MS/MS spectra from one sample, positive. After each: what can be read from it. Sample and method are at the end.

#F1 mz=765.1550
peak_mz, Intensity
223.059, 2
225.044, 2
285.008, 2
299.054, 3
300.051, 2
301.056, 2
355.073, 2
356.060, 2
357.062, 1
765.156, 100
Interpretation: Likely siloxane background ion. A better scan would help confirm this. Estimated probability 0.93. Eluted at 9.5 min.

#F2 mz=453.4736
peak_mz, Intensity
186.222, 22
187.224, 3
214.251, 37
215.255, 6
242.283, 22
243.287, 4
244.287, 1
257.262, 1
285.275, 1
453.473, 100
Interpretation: Likely 1-dodecyl-3-hexadecylurea, CCCCCCCCCCCCCCCCNC(=O)NCCCCCCCCCCCC or a close isomer (C29H60N2O, [M+H]+). Likely class: Organic carbonic acids and derivatives. Estimated probability 0.74. Eluted at 9.5 min.
Possible structures for C29H60N2O [M+H]+ (probability): 1-dodecyl-3-hexadecylurea, CCCCCCCCCCCCCCCCNC(=O)NCCCCCCCCCCCC, p=0.74 | something else, p=0.26

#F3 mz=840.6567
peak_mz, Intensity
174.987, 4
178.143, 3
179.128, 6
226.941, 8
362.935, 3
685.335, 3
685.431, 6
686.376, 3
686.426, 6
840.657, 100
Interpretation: Best ion formula, uncertain: C48H90NO10+. A better scan would help confirm this. Eluted at 9.8 min.

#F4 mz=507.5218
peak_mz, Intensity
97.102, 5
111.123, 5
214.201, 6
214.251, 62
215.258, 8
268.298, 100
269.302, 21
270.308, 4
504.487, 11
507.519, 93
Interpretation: Tentative formulas, best first: C33H67N2O+ 0.34. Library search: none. Eluted at 10.1 min.

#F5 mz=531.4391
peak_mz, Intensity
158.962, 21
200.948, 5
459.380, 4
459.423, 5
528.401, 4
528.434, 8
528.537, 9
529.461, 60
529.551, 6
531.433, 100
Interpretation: Best ion formula, uncertain: C32H60NaO4+. A better scan would help confirm this. Eluted at 9.5 min.

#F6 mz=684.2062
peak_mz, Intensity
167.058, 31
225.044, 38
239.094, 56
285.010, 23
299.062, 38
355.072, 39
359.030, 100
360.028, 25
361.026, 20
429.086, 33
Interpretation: Likely siloxane background ion. Estimated probability 0.95. Eluted at 10.2 min.

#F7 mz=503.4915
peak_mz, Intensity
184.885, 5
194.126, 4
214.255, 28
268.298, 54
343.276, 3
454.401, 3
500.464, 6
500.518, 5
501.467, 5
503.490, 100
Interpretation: C31H64N2NaO+; most likely C31H64N2O as [M+Na]+. No structure assigned. Another ion of the same compound would help confirm this. Estimated probability 0.78. Eluted at 10.2 min.

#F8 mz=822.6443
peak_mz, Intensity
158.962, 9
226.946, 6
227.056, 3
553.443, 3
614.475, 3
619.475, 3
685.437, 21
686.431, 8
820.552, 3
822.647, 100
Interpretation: Best ion formula, uncertain: C46H89NNaO9+. A better scan would help confirm this. Eluted at 10.1 min.

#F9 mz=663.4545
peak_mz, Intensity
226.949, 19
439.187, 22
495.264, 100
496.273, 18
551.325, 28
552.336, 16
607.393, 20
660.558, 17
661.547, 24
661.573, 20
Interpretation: Precursor loses C4H8 to 607.393. Fragment formulas: 607.393 C38H56O4P+, 551.325 C34H48O4P+, 495.264 C30H40O4P+. Best ion formula, uncertain: C42H64O4P+. Likely class: Organic phosphoric acids and derivatives. Estimated probability 0.56. Eluted at 9.9 min.
Possible structures for C42H63O4P [M+H]+ (probability): Tris(2,4-di-tert-butylphenyl)phosphate, CC(C)(C)c1ccc(OP(=O)(Oc2ccc(C(C)(C)C)cc2C(C)(C)C)Oc2ccc(C(C)(C)C)cc2C(C)(C)C)c(C(C)(C)C)c1, p=0.37 | something else, p=0.63

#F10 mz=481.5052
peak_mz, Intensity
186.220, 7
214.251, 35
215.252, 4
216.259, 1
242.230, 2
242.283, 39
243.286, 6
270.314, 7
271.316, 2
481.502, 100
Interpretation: Tentative formulas, best first: C31H65N2O+ 0.21. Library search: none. Eluted at 10.1 min.

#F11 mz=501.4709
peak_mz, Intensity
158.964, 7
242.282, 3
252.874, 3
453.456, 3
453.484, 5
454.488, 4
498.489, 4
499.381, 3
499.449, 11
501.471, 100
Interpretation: Composition C31H62N2NaO+; not identified further. Another ion of the same compound would help confirm this. Eluted at 9.6 min.

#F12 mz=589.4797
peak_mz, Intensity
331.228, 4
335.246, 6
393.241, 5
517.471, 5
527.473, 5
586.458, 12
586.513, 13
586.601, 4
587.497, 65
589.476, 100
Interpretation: Best ion formula, uncertain: C35H66NaO5+. A better scan would help confirm this. Eluted at 9.6 min.

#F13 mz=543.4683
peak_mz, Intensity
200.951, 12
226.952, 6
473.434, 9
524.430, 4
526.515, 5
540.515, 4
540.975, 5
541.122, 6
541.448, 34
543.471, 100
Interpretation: Best ion formula, uncertain: C34H64NaO3+. Another ion of the same compound would help confirm this. Eluted at 9.5 min.

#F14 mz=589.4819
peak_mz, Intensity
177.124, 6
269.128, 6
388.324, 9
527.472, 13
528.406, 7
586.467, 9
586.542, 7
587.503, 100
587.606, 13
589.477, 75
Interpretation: Best ion formula, uncertain: C35H66NaO5+. A better scan would help confirm this. Some main peaks are unassigned, so the spectrum may be mixed. Eluted at 9.4 min.

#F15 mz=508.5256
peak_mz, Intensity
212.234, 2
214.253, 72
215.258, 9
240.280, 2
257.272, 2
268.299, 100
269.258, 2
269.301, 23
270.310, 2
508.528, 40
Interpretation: Best ion formula, uncertain: C33H67N2O+. What was isolated is the M+1 isotope of that ion. Estimated probability 0.86. Eluted at 10.2 min.

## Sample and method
Source given for the study: animalia
Acquired on: maXis
Preparation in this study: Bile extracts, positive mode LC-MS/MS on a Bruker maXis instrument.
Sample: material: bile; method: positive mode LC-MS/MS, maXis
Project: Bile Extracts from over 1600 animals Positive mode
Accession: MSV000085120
